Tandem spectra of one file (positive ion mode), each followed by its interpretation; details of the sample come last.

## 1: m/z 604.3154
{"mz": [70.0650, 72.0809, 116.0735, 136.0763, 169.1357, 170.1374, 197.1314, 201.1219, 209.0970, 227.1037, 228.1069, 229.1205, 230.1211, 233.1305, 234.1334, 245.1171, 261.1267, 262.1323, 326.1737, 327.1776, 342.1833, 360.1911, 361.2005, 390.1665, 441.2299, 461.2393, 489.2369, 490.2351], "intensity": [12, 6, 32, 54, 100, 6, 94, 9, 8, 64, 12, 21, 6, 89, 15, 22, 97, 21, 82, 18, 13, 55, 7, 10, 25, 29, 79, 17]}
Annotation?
Best ion formula, uncertain: C29H43N6O8+. The selected precursor is its M+1 isotope peak. Eluted at 139 s.

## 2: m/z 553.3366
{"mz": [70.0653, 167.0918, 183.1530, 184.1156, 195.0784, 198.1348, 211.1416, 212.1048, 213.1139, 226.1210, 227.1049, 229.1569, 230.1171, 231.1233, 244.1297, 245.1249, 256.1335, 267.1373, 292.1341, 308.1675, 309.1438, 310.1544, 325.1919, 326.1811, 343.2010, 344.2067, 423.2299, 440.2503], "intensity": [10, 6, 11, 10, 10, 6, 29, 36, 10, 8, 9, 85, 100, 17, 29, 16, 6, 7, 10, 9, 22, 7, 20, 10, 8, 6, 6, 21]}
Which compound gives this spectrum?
Ion C26H45N6O7+, likely [M+H]+ of C26H44N6O7; structure open. This scan alone may not settle the call. Eluted at 142 s.
Candidates for C26H44N6O7 [M+H]+, with the chance of each: 0.30 CC(C)CC(N)C(=O)N1CCCC1C(=O)NC(C(=O)N1CCCC1C(=O)NC(CCC(N)=O)C(=O)O)C(C)C | 0.06 CCC(C)C(N)C(=O)N1CCCC1C(=O)NC(C(=O)N1CCCC1C(=O)NC(CCC(N)=O)C(=O)O)C(C)C (in silico) | 0.64 other
Fragment ions: 326.1811 C14H24N5O4+ | 310.1544 C13H20N5O4+ | 308.1675 C13H26NO7+ | 292.1341 C19H18NO2+ | 256.1335 C16H18NO2+ | 245.1249 C9H17N4O4+ | 244.1297 C10H18N3O4+ | 230.1171 C14H16NO2+ | 198.1348 C8H16N5O+ | 70.0653 C4H8N+

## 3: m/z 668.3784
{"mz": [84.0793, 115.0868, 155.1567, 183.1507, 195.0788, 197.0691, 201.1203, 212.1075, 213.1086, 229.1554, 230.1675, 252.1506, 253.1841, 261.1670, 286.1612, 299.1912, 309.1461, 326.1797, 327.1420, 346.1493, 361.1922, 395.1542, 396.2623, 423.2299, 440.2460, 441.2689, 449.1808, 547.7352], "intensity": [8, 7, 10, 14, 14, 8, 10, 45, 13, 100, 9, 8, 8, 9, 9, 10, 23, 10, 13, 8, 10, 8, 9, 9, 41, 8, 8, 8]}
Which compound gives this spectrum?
Best ion formula, uncertain: C29H50N9O9+. This scan alone may not settle the call. Eluted at 157 s.
Fragment ions: 253.1841 C9H25N4O4+ | 230.1675 C14H20N3+ | 229.1554 C11H21N2O3+ | 212.1075 C14H14NO+ | 183.1507 C10H19N2O+ | 115.0868 C5H11N2O+ | 84.0793 C5H10N+

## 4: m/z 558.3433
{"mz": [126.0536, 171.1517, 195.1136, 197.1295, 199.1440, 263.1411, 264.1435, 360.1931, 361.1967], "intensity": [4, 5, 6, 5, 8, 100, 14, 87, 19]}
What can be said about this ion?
Best ion formula, uncertain: C28H44N7O5+. This ion alone may not settle the call. Eluted at 166 s.
Fragment ions: 360.1931 C19H26N3O4+ | 199.1440 C10H19N2O2+ | 197.1295 C10H17N2O2+ | 195.1136 C10H15N2O2+

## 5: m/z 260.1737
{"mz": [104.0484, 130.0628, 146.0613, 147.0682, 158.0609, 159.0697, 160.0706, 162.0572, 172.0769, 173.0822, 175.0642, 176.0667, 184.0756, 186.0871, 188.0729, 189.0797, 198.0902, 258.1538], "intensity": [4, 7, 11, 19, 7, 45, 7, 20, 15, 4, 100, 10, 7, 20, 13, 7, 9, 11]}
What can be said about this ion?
Likely calcium adduct ion: CaC15H26N+. Eluted at 216 s.

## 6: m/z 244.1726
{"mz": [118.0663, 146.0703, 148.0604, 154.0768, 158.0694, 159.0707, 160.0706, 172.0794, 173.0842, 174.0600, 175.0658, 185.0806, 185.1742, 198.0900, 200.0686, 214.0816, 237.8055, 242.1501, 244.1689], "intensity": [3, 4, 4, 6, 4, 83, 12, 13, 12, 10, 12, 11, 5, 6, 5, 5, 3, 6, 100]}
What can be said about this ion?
Ion formula C16H22NO+; adduct and structure open. This scan alone may not settle the call. Much of the strong signal is not assigned to this ion. Eluted at 216 s.

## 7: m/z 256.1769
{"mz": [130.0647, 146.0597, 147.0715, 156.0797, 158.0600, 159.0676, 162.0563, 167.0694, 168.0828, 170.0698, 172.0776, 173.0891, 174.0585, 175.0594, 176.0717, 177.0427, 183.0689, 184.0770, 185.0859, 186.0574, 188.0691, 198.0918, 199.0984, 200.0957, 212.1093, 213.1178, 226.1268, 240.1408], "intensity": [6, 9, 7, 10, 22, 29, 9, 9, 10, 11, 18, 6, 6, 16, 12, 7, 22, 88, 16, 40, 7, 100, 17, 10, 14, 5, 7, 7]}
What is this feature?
Likely magnesium adduct ion: MgC13H25N2Na+. Eluted at 233 s.

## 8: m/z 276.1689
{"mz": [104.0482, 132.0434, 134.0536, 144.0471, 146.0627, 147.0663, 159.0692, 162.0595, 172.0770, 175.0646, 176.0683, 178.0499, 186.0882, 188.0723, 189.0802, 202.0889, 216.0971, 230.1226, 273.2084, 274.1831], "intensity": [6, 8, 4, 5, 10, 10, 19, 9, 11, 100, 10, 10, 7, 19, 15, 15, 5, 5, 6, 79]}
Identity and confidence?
Best ion formula, uncertain: C15H22N3O2+. This spectrum alone may not be enough to confirm it. Eluted at 243 s.
Candidates for C15H21N3O2 [M+H]+, with the chance of each: 0.14 3-(4-aminobutyl)-6-benzylpiperazine-2,5-dione, NCCCCC1NC(=O)C(Cc2ccccc2)NC1=O | 0.86 other
Fragment ions: 188.0723 C11H10NO2+ | 172.0770 C11H10NO+ | 132.0434 C8H6NO+ | 104.0482 C7H6N+

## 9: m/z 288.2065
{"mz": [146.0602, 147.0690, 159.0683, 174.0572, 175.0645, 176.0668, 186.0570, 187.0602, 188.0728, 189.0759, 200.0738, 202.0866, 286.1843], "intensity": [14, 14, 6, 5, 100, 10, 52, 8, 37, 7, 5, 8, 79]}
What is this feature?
Likely calcium adduct ion: CaC17H30N+. Eluted at 282 s.

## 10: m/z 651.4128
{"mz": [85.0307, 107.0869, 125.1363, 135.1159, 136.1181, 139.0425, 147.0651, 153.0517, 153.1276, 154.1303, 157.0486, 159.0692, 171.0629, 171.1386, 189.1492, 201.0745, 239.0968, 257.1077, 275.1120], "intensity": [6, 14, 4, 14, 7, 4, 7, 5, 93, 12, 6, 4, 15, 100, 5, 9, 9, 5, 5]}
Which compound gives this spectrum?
Best ion formula, uncertain: C36H59O10+. This scan alone may not settle the call. Eluted at 283 s.
Fragment ions: 275.1120 C12H19O7+ | 201.0745 C9H13O5+ | 189.1492 C10H21O3+ | 171.1386 C10H19O2+ | 157.0486 C7H9O4+ | 153.1276 C10H17O+ | 147.0651 C6H11O4+ | 135.1159 C10H15+ | 107.0869 C8H11+

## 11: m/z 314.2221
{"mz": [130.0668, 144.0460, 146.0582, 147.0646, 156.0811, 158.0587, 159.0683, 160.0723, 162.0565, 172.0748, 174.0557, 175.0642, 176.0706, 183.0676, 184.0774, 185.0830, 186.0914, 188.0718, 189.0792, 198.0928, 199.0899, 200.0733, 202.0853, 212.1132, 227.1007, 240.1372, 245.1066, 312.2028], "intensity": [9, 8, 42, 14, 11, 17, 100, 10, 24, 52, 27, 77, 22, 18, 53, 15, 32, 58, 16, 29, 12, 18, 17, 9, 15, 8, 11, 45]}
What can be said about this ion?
Likely magnesium adduct ion: MgC16H31N2ONa+. Eluted at 305 s.

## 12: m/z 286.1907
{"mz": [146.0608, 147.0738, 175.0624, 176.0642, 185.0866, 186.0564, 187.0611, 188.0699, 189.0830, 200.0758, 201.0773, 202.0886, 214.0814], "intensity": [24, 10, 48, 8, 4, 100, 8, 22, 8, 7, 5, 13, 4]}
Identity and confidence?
Likely calcium adduct ion: CaC17H28N+. Eluted at 305 s.

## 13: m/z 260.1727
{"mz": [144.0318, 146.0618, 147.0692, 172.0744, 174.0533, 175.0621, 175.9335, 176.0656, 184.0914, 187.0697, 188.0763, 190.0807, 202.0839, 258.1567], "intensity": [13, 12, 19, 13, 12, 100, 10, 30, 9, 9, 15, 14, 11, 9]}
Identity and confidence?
Likely calcium adduct ion: CaC15H26N+. This scan alone may not settle the call. Eluted at 376 s.

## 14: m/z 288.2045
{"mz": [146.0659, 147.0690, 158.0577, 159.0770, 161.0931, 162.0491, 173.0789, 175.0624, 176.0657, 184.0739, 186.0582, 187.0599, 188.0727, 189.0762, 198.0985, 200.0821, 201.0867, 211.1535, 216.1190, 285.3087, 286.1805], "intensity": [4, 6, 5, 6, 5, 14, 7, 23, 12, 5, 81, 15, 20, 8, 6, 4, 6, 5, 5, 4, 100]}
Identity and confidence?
Likely calcium adduct ion: CaC17H30N+. Eluted at 390 s.

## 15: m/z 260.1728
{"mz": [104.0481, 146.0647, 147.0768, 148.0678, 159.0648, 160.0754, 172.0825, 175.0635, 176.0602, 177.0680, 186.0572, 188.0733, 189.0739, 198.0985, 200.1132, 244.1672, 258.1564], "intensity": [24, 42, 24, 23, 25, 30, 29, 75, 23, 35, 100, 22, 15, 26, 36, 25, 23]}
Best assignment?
Likely calcium adduct ion: CaC15H26N+. This scan alone may not settle the call. Eluted at 403 s.

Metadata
Species: Pseudomonas aeruginosa
Acquired on: microTOF LC
This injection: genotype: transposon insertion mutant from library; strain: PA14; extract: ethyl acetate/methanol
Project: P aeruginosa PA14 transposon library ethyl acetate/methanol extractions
Keywords: proteomics
